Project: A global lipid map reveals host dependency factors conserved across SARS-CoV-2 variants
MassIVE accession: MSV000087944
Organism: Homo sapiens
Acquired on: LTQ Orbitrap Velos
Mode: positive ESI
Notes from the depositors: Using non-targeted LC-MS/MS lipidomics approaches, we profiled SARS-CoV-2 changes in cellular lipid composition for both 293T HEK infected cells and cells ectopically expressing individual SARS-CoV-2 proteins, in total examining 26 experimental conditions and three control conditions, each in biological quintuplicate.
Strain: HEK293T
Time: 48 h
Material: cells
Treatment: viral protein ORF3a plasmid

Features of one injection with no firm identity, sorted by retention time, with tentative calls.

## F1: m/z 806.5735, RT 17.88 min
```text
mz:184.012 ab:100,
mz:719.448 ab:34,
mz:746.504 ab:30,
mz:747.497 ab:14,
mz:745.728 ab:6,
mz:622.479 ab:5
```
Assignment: Ion formula probably C46H81NO8P+. This scan alone may not settle the call.

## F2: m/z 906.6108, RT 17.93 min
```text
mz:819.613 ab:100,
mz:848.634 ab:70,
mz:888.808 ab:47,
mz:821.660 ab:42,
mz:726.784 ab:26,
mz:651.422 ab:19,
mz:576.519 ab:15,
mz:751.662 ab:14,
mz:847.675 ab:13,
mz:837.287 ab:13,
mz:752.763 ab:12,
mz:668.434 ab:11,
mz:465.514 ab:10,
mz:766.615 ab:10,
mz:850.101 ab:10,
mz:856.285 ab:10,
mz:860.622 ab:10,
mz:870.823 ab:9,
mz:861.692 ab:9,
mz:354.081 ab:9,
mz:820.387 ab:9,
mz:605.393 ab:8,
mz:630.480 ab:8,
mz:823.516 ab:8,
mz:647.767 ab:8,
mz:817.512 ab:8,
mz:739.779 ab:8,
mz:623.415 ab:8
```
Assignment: Ion formula probably C47H89NO13P+. This scan alone may not settle the call. Much of the strong signal is not assigned to this ion.

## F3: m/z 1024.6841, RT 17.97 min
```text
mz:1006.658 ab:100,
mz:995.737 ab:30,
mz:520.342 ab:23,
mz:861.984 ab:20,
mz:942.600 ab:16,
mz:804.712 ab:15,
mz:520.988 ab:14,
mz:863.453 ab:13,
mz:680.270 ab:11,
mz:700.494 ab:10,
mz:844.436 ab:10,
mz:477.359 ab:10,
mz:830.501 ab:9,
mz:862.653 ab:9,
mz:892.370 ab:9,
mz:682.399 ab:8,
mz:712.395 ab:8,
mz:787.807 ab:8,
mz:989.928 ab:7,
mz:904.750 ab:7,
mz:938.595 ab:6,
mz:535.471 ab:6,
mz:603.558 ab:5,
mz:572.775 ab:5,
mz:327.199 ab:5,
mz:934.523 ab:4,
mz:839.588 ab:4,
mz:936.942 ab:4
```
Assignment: Ion formula probably C52H98NO18+. This scan alone may not settle the call.

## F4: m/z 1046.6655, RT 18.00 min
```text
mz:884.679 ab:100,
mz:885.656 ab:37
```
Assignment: Ion formula probably C52H97NNaO18+. Another ion of the same compound would help confirm this.

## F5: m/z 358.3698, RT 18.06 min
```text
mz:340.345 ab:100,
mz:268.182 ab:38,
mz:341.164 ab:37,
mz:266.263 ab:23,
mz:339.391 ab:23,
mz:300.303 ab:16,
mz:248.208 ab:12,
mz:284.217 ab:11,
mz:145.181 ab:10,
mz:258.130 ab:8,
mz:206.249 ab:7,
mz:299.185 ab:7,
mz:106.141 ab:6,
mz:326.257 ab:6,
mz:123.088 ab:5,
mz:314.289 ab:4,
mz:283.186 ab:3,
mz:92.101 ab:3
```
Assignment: Ion formula probably C22H48NO2+.

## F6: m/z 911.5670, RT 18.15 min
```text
mz:651.522 ab:100,
mz:282.929 ab:65,
mz:629.528 ab:29 C35H75NaO5P+,
mz:669.551 ab:5 C43H73O5+
```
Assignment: Likely formula C47H85O13P ([M+Na]+, ion C47H85NaO13P+). This scan alone may not settle the call.

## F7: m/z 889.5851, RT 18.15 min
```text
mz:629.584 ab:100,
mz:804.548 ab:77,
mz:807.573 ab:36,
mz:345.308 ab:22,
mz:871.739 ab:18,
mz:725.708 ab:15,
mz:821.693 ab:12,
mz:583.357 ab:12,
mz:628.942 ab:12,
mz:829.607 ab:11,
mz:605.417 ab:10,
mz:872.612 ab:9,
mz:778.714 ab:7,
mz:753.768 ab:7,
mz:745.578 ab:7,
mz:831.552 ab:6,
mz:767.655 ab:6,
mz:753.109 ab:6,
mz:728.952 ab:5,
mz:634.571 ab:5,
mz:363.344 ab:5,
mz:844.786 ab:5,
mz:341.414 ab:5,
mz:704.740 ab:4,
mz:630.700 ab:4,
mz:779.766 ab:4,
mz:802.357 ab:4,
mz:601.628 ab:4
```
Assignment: Ion formula probably C47H86O13P+. This scan alone may not settle the call.

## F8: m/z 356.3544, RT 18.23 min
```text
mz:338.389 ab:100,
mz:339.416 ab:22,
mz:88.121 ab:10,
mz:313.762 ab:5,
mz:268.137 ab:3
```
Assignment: Ion formula C22H46NO2+; adduct and structure open. This scan alone may not settle the call. Much of the strong signal is not assigned to this ion.

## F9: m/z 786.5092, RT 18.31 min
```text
mz:645.489 ab:100 C41H66NaO4+,
mz:164.009 ab:52 C2H8NNaO4P+,
mz:120.967 ab:31,
mz:623.507 ab:26,
mz:743.466 ab:13 C41H69NaO8P+ (C2H5N lost),
mz:184.074 ab:12,
mz:339.291 ab:9 C21H39O3+,
mz:195.004 ab:8 C3H9NaO6P+,
mz:461.209 ab:5 C23H35NaO6P+,
mz:663.499 ab:5,
mz:145.999 ab:4,
mz:786.506 ab:4 precursor,
mz:441.240 ab:4,
mz:207.999 ab:3
```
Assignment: Ion formula probably C43H74NNaO8P+. Likely class: Glycerophospholipids.

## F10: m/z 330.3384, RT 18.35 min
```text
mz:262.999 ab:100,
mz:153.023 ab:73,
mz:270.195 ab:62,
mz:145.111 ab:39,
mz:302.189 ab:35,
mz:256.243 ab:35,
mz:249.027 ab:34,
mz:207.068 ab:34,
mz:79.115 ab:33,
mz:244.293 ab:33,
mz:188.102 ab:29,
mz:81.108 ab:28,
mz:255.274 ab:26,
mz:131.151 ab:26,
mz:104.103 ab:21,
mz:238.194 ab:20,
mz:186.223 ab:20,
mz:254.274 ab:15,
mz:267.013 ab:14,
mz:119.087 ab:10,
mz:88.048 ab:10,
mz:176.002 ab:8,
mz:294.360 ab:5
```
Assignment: Ion formula probably C20H44NO2+. Much of the strong signal is not assigned to this ion.

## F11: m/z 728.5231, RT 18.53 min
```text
mz:146.983 ab:100 C2H5NaO4P+,
mz:545.454 ab:47,
mz:523.476 ab:45 C33H63O4+,
mz:669.445 ab:22,
mz:544.501 ab:10,
mz:728.525 ab:10 precursor,
mz:668.494 ab:6,
mz:543.497 ab:5
```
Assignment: Likely formula C38H76NO8P ([M+Na]+, ion C38H76NNaO8P+). Likely class: Glycerophospholipids.

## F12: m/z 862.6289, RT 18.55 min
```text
mz:264.270 ab:100 C18H34N+,
mz:283.021 ab:37,
mz:520.513 ab:14 C34H66NO2+,
mz:282.280 ab:13 C18H36NO+,
mz:284.025 ab:9,
mz:208.000 ab:8,
mz:252.271 ab:8 C17H34N+,
mz:580.544 ab:6,
mz:184.076 ab:6,
mz:264.245 ab:3,
mz:323.971 ab:3
```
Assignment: Likely formula C46H87NO13 ([M+H]+, ion C46H88NO13+). Likely class: Sphingolipids.

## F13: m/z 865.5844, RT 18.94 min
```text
mz:680.525 ab:100 C40H72O8+•,
mz:679.688 ab:14,
mz:780.466 ab:12,
mz:783.526 ab:5,
mz:806.521 ab:5,
mz:605.546 ab:4
```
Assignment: Probably PI 36:1, C45H85O13P, as [M+H]+. Another ion of the same compound would help confirm this.

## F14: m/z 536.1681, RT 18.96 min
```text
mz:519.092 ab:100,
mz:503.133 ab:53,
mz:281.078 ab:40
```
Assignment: Reads as siloxane background ion. This scan alone may not settle the call.

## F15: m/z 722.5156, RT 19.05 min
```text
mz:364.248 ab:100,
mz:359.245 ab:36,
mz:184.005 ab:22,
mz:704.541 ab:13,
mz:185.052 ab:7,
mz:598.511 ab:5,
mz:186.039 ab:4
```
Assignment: Ion formula probably C41H73NO7P+. This scan alone may not settle the call.

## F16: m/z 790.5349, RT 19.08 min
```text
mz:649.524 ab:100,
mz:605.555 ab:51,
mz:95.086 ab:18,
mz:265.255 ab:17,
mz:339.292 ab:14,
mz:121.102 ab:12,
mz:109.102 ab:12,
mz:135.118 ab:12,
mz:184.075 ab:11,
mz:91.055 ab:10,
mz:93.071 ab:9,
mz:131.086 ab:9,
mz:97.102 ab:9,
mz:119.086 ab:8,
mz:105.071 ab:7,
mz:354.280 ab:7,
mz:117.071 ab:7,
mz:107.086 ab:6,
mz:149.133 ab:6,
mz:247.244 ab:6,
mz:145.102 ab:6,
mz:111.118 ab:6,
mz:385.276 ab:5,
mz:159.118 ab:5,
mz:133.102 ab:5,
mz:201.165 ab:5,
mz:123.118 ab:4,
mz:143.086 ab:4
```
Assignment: Small ions: 159.118 C12H15+, 149.133 C11H17+, 145.102 C11H13+, 135.118 C10H15+, 131.086 C10H11+, 121.102 C9H13+, 119.086 C9H11+, 117.071 C9H9+, 111.118 C8H15+, 109.102 C8H13+, 107.086 C8H11+, 105.071 C8H9+, 97.102 C7H13+, 95.086 C7H11+, 93.071 C7H9+, 91.055 C7H7+.

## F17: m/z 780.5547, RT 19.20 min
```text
mz:146.983 ab:100 C2H5NaO4P+,
mz:597.489 ab:85,
mz:575.507 ab:44 C37H67O4+,
mz:721.483 ab:26 C39H71NaO8P+ (C3H9N lost),
mz:780.556 ab:10 precursor,
mz:465.241 ab:3
```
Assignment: Likely formula C42H80NO8P ([M+Na]+, ion C42H80NNaO8P+). Likely class: Glycerophospholipids.

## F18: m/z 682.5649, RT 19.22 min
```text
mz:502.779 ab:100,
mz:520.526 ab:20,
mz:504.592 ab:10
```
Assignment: Reads as inorganic or metal-containing ion. This scan alone may not settle the call.

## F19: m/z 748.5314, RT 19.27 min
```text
mz:390.234 ab:100 C23H35O3P+•,
mz:359.214 ab:29,
mz:183.999 ab:16,
mz:730.451 ab:14,
mz:624.481 ab:6,
mz:185.034 ab:5
```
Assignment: Ion formula probably C43H75NO7P+.
